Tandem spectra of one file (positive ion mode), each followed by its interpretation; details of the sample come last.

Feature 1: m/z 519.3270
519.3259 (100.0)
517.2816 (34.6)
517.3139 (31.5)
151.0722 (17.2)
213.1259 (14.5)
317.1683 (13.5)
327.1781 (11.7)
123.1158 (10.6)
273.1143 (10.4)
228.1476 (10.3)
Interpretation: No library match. No formula scored well. RT 303 s.

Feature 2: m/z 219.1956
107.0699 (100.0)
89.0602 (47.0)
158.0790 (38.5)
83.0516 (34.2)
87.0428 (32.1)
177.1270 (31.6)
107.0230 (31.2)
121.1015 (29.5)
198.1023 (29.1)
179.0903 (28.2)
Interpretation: Tentative composition C12H27O3+. Much of the strong signal is not assigned to this ion. RT 323 s.

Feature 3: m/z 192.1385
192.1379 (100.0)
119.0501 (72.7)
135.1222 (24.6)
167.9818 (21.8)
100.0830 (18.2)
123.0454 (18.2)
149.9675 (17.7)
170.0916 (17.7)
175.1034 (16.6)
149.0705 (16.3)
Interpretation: The ion is C12H18NO+. RT 306 s.

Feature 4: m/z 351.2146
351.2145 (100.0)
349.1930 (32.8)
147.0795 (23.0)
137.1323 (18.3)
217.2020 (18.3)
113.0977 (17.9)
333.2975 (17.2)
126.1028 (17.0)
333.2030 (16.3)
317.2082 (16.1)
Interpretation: Tentative composition C20H31O5+. This scan alone may not settle the call. RT 314 s.

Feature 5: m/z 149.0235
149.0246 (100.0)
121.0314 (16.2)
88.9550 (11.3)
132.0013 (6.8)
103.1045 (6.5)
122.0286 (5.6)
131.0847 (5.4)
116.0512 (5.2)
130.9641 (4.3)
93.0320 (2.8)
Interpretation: The ion is C8H5O3+. RT 308 s.

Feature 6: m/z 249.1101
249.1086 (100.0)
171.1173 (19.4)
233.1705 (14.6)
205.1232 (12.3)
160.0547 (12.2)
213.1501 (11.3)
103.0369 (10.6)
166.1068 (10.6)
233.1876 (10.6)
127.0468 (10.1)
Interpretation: Tentative composition C12H18NaO4+. RT 325 s.

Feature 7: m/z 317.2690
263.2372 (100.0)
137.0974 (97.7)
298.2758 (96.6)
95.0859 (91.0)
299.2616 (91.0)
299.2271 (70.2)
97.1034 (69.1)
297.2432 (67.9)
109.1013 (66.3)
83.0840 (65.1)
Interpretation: The ion is C18H37O4+. Much of the strong signal is not assigned to this ion. RT 319 s.

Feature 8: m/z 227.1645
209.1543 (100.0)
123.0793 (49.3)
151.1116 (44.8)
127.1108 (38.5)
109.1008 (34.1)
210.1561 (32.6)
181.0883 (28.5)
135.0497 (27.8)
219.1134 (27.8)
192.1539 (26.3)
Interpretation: The ion is C13H23O3+. Much of the strong signal is not assigned to this ion. RT 311 s.

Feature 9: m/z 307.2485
307.2490 (100.0) (C16H35O5+ precursor)
195.1237 (43.0) (C8H19O5+ (loss of C8H16))
133.0860 (34.2) (C6H13O3+ (loss of C10H22O2))
89.0602 (30.0) (C4H9O2+)
177.1118 (10.5) (C8H17O4+ (loss of C8H18O))
157.1606 (9.8)
201.1859 (7.1) (C12H25O2+ (loss of C4H10O3))
113.1338 (6.9)
134.0887 (6.0)
107.0713 (5.0) (C4H11O3+)
Interpretation: [M+H]+ of C16H34O5; best candidate, uncertain: CCCCCCCCOCCOCCOCCOCCO. Class: Organooxygen compounds. RT 325 s.
Possible structures for C16H34O5 [M+H]+ (probability): CCCCCCCCOCCOCCOCCOCCO (0.56) | other (0.44)

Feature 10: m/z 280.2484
263.2222 (100.0) (C14H31O4+ (loss of NH3))
151.0968 (27.3) (C6H15O4+ (loss of C8H19N))
149.0239 (19.3)
133.0864 (18.7)
264.2250 (15.8)
89.0596 (11.7)
135.1157 (7.3)
113.1322 (6.6) (C8H17+ (loss of C6H17NO4))
131.0871 (6.5)
167.1093 (5.5)
Interpretation: Tentative composition C14H34NO4+. Another ion of the same compound would help confirm this. RT 323 s.

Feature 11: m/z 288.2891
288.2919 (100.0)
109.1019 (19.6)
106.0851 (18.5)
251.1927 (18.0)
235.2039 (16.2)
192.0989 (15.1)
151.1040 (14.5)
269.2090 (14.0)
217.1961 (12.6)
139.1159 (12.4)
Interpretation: Tentative composition C17H38NO2+. This scan alone may not settle the call. Much of the strong signal is not assigned to this ion. RT 315 s.

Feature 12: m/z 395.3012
133.0864 (100.0) (C6H13O3+)
395.3014 (76.6) (C20H43O7+ precursor)
89.0605 (43.1) (C4H9O2+)
177.1146 (40.1)
283.1770 (27.1) (C12H27O7+ (loss of C8H16))
201.1847 (23.4) (C12H25O2+ (loss of C8H18O5))
113.1309 (14.5)
377.2712 (12.3)
265.1701 (11.3)
245.2108 (10.5) (C14H29O3+ (loss of C6H14O4))
Interpretation: Tentative composition C20H43O7+. RT 332 s.
Possible structures for C20H42O7 [M+H]+ (probability): CCCCCCCCOCCOCCOCCOCCOCCOCCO (0.29) | CCCCCCC(C)OCCOCCOCCOCCOCCOCCO (0.05) | CCCCC(CC)COCCOCCOCCOCCOCCOCCO (0.04) | CCCC(CCC)COCCOCCOCCOCCOCCOCCO (0.04) | CCCCC(CCC)OCCOCCOCCOCCOCCOCCO (0.03) | other (0.55)

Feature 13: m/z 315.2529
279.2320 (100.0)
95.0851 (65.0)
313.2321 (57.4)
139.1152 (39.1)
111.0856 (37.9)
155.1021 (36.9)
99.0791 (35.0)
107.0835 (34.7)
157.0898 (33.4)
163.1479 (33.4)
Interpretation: The ion is C18H35O4+. Much of the strong signal is not assigned to this ion. RT 324 s.

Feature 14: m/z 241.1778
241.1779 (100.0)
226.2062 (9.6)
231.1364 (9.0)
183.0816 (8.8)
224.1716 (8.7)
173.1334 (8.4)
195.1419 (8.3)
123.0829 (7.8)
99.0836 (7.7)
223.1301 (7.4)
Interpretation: Tentative composition C12H26NaO3+. This scan alone may not settle the call. RT 322 s.

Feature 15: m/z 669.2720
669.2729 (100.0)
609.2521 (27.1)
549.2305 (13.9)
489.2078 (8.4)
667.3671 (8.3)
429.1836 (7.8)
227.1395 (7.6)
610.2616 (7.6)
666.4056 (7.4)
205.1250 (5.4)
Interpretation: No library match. No formula scored well. Precursor loses C2H4O2 to 609.2521, C6H12O6 to 489.2078. RT 303 s.

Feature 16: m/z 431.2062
133.0651 (100.0) (C9H9O+)
297.1333 (57.0) (C15H21O6+ (loss of C9H10O))
134.0681 (30.8)
429.2866 (10.3)
125.0936 (9.8)
151.0736 (8.0)
111.0443 (7.2) (C6H7O2+)
279.1257 (7.2)
129.0562 (7.0)
123.0784 (6.7)
Interpretation: Tentative composition C24H31O7+. RT 315 s.

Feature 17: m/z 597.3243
597.3268 (100.0) (C29H50NaO11+ precursor)
409.2227 (26.0) (C22H33O7+ (loss of C7H17NaO4))
595.3494 (12.9)
211.0962 (8.7) (C11H15O4+)
324.1725 (7.8) (C21H24O3+•)
285.2091 (7.4)
121.0643 (7.1) (C8H9O+)
437.2227 (6.9)
85.0648 (6.8) (C5H9O+)
175.1324 (6.6) (C9H19O3+)
Interpretation: Likely formula C29H50O11 ([M+Na]+, ion C29H50NaO11+). Another ion of the same compound would help confirm this. RT 327 s.

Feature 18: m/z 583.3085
583.3083 (100.0) (C28H48NaO11+ precursor)
395.2053 (11.6)
123.0411 (10.4) (C5H8NaO2+)
580.3682 (8.6)
581.3691 (8.3)
267.1554 (8.2) (C13H24NaO4+)
177.1276 (7.8) (C12H17O+)
99.0411 (7.0) (C3H8NaO2+)
567.3051 (6.8)
309.1629 (6.6)
Interpretation: Tentative composition C28H48NaO11+. RT 315 s.

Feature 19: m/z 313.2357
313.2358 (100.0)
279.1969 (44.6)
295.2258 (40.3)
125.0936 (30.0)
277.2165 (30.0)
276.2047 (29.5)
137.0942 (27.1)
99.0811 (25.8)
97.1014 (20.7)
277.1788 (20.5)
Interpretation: Tentative composition C18H33O4+. This scan alone may not settle the call. Much of the strong signal is not assigned to this ion. RT 304 s.

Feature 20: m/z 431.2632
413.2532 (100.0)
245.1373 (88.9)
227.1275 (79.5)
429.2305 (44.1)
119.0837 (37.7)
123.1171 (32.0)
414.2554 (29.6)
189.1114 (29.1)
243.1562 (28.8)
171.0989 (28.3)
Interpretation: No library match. No formula scored well. Precursor loses H2O to 413.2532. By mass alone: 123.1171 C9H15+. RT 302 s.

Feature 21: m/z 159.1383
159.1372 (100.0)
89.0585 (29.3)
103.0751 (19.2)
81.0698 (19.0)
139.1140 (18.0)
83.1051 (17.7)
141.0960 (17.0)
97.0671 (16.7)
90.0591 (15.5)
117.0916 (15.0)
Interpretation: Likely formula C9H18O2 ([M+H]+, ion C9H19O2+). RT 322 s.

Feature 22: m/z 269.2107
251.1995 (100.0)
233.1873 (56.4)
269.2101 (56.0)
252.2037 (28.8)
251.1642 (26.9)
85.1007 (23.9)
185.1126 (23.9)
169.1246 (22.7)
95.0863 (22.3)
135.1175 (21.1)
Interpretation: Tentative composition C16H29O3+. RT 306 s.

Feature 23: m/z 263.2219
151.0982 (100.0)
133.0859 (71.5)
89.0594 (69.5)
263.2232 (42.7) (C14H31O4+ precursor)
159.1205 (14.8)
201.1886 (11.0)
157.1605 (10.1)
160.0950 (9.2)
103.0663 (8.1)
151.1481 (7.9) (C11H19+ (loss of C3H12O4))
Interpretation: Likely formula C14H30O4 ([M+H]+, ion C14H31O4+). This scan alone may not settle the call. RT 322 s.
Possible structures for C14H30O4 [M+H]+ (probability): 2-[2-(2-octoxyethoxy)ethoxy]ethanol, CCCCCCCCOCCOCCOCCO (0.36) | 2-[2-[2-(2-ethylhexoxy)ethoxy]ethoxy]ethanol, CCCCC(CC)COCCOCCOCCO (0.03) | other (0.61)

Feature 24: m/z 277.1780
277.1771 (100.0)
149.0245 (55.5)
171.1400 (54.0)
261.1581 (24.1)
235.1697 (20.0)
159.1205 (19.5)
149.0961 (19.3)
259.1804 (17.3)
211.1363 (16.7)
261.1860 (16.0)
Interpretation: Tentative composition C15H26NaO3+. This scan alone may not settle the call. RT 306 s.

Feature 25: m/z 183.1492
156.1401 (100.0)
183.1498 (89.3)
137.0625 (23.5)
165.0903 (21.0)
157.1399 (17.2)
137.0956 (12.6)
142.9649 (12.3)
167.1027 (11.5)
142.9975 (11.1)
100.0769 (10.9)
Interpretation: Tentative composition C10H19N2O+. This scan alone may not settle the call. Much of the strong signal is not assigned to this ion. RT 313 s.

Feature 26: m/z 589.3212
401.2174 (100.0) (C20H33O8+ (loss of C9H16O4))
227.1278 (93.9) (C12H19O4+)
553.2982 (61.1) (C29H45O10+ (loss of 2 H2O))
213.1122 (58.1) (C11H17O4+)
571.3094 (54.2) (C29H47O11+ (loss of H2O))
383.2060 (50.6) (C20H31O7+)
415.2325 (38.9) (C21H35O8+ (loss of C8H14O4))
171.1013 (33.8) (C9H15O3+)
397.2226 (29.9) (C21H33O7+ (loss of C8H16O5))
572.3159 (23.1) (C29H48O11+•)
Interpretation: Tentative composition C29H49O12+. RT 319 s.

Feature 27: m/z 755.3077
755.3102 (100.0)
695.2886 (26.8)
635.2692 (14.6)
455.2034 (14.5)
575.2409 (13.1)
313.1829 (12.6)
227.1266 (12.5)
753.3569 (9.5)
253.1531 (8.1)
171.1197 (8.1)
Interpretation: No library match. No formula scored well. Precursor loses C2H4O2 to 695.2886, C6H12O6 to 575.2409. RT 311 s.

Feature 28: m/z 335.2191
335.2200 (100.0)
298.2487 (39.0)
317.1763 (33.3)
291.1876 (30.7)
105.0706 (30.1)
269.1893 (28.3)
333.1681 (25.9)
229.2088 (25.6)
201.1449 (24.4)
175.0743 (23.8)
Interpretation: Tentative composition C18H32NaO4+. This scan alone may not settle the call. RT 303 s.

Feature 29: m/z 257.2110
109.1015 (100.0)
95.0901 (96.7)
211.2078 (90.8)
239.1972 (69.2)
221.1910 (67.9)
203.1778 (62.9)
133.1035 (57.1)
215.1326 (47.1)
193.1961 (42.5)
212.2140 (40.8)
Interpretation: The ion is C15H29O3+. RT 312 s.

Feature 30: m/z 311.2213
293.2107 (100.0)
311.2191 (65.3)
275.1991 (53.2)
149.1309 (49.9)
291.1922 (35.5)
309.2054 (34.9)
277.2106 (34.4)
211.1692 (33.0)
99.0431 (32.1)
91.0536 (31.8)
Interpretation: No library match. No formula scored well. Precursor loses H2O to 293.2107, 2 H2O to 275.1991. By mass alone: 91.0536 C7H7+. RT 318 s.

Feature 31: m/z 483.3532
483.3535 (100.0) (C24H51O9+ precursor)
89.0602 (99.5) (C4H9O2+)
245.2126 (96.8) (C14H29O3+)
133.0858 (94.9) (C6H13O3+)
201.1830 (57.0)
157.1579 (52.4) (C10H21O+)
221.1374 (52.1) (C10H21O5+)
177.1121 (42.1) (C8H17O4+)
117.0907 (34.6) (C6H13O2+)
395.2961 (25.3)
Interpretation: Likely formula C24H50O9 ([M+H]+, ion C24H51O9+). RT 334 s.
Possible structures for C24H50O9 [M+H]+ (probability): CCCCCCCCOCCOCCOCCOCCOCCOCCOCCOCCO (0.32) | CCCCCCCCC(O)COCCOCCOCCOCCOCCOCCOCCO (0.05) | CCCCCCC(O)(CC)COCCOCCOCCOCCOCCOCCOCCO (0.03) | other (0.60)

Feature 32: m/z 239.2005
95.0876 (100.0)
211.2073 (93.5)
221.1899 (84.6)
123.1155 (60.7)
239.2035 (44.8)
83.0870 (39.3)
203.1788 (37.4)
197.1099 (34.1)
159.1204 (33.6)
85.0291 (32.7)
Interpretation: The ion is C15H27O2+. RT 312 s.

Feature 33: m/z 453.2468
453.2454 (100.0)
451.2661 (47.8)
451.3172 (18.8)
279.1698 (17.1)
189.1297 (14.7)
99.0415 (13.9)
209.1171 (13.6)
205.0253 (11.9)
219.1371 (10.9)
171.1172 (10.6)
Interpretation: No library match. No formula scored well. By mass alone: 171.1172 C13H15+. RT 304 s.

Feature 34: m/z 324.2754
307.2496 (100.0) (C16H35O5+ (loss of NH3))
308.2528 (17.1)
195.1230 (16.0) (C8H19O5+ (loss of C8H19N))
133.0871 (12.9)
89.0596 (12.5) (C4H9O2+)
177.1105 (6.2)
Interpretation: Likely formula C16H34O5 ([M+NH4]+, ion C16H38NO5+). This scan alone may not settle the call. RT 326 s.
Possible structures for C16H34O5 [M+NH4]+ (probability): CCCCCCCCOCCOCCOCCOCCO (0.33) | other (0.67)

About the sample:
Listed for the study as a whole: Homo sapiens, environmental samples
Mass spectrometer: maXis
Preparation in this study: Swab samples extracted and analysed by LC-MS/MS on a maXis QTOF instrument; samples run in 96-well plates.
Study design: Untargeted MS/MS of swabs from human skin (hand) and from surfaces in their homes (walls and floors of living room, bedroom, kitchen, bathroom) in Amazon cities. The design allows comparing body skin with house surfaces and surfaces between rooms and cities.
Material: house wall surface
Project: Amazon skin and environmental samples
Tags: Amazon, skin, environment
